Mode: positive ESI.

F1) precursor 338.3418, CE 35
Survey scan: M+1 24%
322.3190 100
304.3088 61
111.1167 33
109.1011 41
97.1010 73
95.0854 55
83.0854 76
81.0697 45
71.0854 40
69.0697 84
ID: Likely formula C22H43NO ([M+H]+, ion C22H44NO+). Confidence 0.93. Elutes at 55 s.
Assigned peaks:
  111.1167 C8H15+
  109.1011 C8H13+
  97.1010 C7H13+
  95.0854 C7H11+
  83.0854 C6H11+
  81.0697 C6H9+
  71.0854 C5H11+
  69.0697 C5H9+

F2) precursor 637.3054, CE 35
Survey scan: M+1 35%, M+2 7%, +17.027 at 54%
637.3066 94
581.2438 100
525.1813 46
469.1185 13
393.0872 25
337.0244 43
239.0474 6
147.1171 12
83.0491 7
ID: Tentatively CC(C)(C)c1ccc(OP2(=O)OCC3(CO2)COP(=O)(Oc2ccc(C(C)(C)C)cc2C(C)(C)C)OC3)c(C(C)(C)C)c1 or a related isomer (C33H50O8P2, [M+H]+). Likely class: Organic phosphoric acids and derivatives. Confidence 0.50. Elutes at 55 s.
Assigned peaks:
  637.3066 C33H51O8P2+ precursor
  581.2438 C29H43O8P2+ (loss of C4H8)
  525.1813 C25H35O8P2+
  469.1185 C21H27O8P2+
  393.0872 C15H23O8P2+
  337.0244 C11H15O8P2+
  239.0474 C11H12O4P+
  147.1171 C11H15+
  83.0491 C5H7O+
Ranked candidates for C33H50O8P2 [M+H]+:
  CC(C)(C)c1ccc(OP2(=O)OCC3(CO2)COP(=O)(Oc2ccc(C(C)(C)C)cc2C(C)(C)C)OC3)c(C(C)(C)C)c1 (0.38)
  other (0.62)

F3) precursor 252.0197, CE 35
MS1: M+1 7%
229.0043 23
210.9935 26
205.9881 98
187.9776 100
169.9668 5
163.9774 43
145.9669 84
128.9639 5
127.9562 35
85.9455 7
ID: Reads as inorganic or metal-containing ion. Confidence 0.80. Elutes at 55 s.

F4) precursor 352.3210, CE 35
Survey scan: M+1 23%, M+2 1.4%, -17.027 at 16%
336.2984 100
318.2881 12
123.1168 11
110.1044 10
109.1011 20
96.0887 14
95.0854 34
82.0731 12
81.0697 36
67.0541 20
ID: Composition C22H42NO2+; not identified further. Much of the strong signal is not assigned to this ion. Elutes at 56 s.

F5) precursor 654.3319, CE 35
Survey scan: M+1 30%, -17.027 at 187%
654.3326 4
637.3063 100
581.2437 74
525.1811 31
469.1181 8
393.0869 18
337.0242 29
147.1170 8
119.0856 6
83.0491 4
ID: Likely formula C33H50O8P2 ([M+NH4]+, ion C33H54NO8P2+). Likely class: Organic phosphoric acids and derivatives. Confidence 0.77. Elutes at 56 s.
Assigned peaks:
  654.3326 C33H54NO8P2+ precursor
  637.3063 C33H51O8P2+ (loss of NH3)
  581.2437 C29H43O8P2+ (loss of C4H11N)
  525.1811 C25H35O8P2+
  469.1181 C21H27O8P2+
  393.0869 C15H23O8P2+
  337.0242 C11H15O8P2+
  147.1170 C11H15+
  119.0856 C9H11+
  83.0491 C5H7O+
Ranked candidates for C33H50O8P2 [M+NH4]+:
  CC(C)(C)c1ccc(OP2(=O)OCC3(CO2)COP(=O)(Oc2ccc(C(C)(C)C)cc2C(C)(C)C)OC3)c(C(C)(C)C)c1 (0.44)
  other (0.56)

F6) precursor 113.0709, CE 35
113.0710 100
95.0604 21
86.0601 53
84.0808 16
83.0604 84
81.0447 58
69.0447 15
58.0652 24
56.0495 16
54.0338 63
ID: Likely formula C5H8N2O ([M+H]+, ion C5H9N2O+). Confidence 0.82. The spectrum may be mixed. Elutes at 57 s.
Assigned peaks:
  113.0710 C5H9N2O+ precursor
  95.0604 C5H7N2+ (loss of H2O)
  86.0601 C4H8NO+ (loss of HCN)
  83.0604 C4H7N2+ (loss of CH2O)
  81.0447 C4H5N2+ (loss of CH4O)
  69.0447 C3H5N2+ (loss of C2H4O)
  58.0652 C3H8N+ (loss of C2HNO)
  56.0495 C3H6N+ (loss of C2H3NO)
  54.0338 C3H4N+ (loss of C2H5NO)

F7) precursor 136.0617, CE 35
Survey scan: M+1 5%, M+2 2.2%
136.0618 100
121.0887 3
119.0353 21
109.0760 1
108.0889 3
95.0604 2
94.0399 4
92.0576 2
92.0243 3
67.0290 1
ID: Composition C5H6N5+; not identified further. Likely class: Imidazopyrimidines. This scan alone may not settle the call. Confidence 0.98. Elutes at 57 s.
Assigned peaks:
  136.0618 C5H6N5+ precursor
  119.0353 C5H3N4+ (loss of NH3)
  94.0399 C4H4N3+ (loss of CH2N2)
  92.0243 C4H2N3+ (loss of CH4N2)
  67.0290 C3H3N2+ (loss of C2H3N3)

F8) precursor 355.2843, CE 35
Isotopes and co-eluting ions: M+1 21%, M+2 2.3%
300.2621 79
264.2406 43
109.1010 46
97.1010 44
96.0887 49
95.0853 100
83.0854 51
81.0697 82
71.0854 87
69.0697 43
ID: Best ion formula, uncertain: C21H39O4+. Confidence 0.78. Elutes at 58 s.
Assigned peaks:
  109.1010 C8H13+
  97.1010 C7H13+
  95.0853 C7H11+
  83.0854 C6H11+
  81.0697 C6H9+
  71.0854 C5H11+
  69.0697 C5H9+

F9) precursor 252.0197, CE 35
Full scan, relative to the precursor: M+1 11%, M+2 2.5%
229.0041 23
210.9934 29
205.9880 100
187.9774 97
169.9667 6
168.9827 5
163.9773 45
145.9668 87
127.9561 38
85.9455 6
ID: Reads as inorganic or metal-containing ion. Confidence 0.80. Elutes at 60 s.

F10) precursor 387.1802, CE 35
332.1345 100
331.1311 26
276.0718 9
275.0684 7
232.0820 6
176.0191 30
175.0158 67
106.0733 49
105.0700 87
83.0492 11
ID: Likely formula C22H26O6 ([M+H]+, ion C22H27O6+). Much of the strong signal is not assigned to this ion. The spectrum may be mixed. Elutes at 60 s.

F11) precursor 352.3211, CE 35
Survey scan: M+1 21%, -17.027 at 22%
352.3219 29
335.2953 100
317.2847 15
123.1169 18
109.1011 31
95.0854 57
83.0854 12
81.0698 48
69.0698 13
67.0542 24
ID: Likely formula C22H38O2 ([M+NH4]+, ion C22H42NO2+). Confidence 0.77. Elutes at 61 s.
Assigned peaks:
  352.3219 C22H42NO2+ precursor
  335.2953 C22H39O2+ (loss of NH3)
  317.2847 C22H37O+ (loss of H2O + NH3)
  123.1169 C9H15+
  109.1011 C8H13+
  95.0854 C7H11+
  83.0854 C6H11+
  81.0698 C6H9+
  69.0698 C5H9+
  67.0542 C5H7+

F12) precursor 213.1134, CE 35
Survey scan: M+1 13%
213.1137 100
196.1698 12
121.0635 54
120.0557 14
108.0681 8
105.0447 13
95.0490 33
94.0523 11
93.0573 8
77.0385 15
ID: [M+H]+ of C12H12N4; best candidate, uncertain: Chrysoidine G, Nc1ccc(N=Nc2ccccc2)c(N)c1. Likely class: Benzene and substituted derivatives. Confidence 0.70. Elutes at 61 s.
Assigned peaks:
  213.1137 C12H13N4+ precursor
  121.0635 C6H7N3+•
  120.0557 C6H6N3+ (loss of C6H7N)
  108.0681 C6H8N2+•
  105.0447 C6H5N2+
  94.0523 C5H6N2+•
  93.0573 C6H7N+•
  77.0385 C6H5+
Ranked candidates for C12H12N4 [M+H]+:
  Chrysoidine G, Nc1ccc(N=Nc2ccccc2)c(N)c1 (0.70)
  Nc1ccc(N=Nc2ccccc2)cc1N (in silico) (0.03)
  other (0.27)

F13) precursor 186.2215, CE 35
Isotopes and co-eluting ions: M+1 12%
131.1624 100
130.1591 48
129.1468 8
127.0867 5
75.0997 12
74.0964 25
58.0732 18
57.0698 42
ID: Composition C12H28N+; not identified further. Much of the strong signal is not assigned to this ion. Elutes at 64 s.

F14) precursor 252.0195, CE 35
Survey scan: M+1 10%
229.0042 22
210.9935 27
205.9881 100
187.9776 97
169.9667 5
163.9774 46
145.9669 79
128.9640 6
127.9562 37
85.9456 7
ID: Reads as inorganic or metal-containing ion. Confidence 0.80. Elutes at 65 s.

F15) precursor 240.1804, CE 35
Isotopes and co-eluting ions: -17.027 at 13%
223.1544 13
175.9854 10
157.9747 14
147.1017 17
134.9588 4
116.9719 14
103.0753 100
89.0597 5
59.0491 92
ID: [M+NH4]+ of C10H22O5; best candidate, uncertain: Tetraglyme, COCCOCCOCCOCCOC. Likely class: Organooxygen compounds. Confidence 0.60. Elutes at 65 s.
Assigned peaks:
  223.1544 C10H23O5+ (loss of NH3)
  147.1017 C7H15O3+ (loss of C3H11NO2)
  103.0753 C5H11O2+
  89.0597 C4H9O2+
  59.0491 C3H7O+
Ranked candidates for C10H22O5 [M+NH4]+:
  Tetraglyme, COCCOCCOCCOCCOC (0.60)
  other (0.40)

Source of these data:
Organism: Homo sapiens
Acquired on: Thermo Orbitrap Fusion Lumos Tribrid
Material: pre-infusion CD19 CAR-T cells
Clinical group: leukemia
Method: HILIC positive mode
Sample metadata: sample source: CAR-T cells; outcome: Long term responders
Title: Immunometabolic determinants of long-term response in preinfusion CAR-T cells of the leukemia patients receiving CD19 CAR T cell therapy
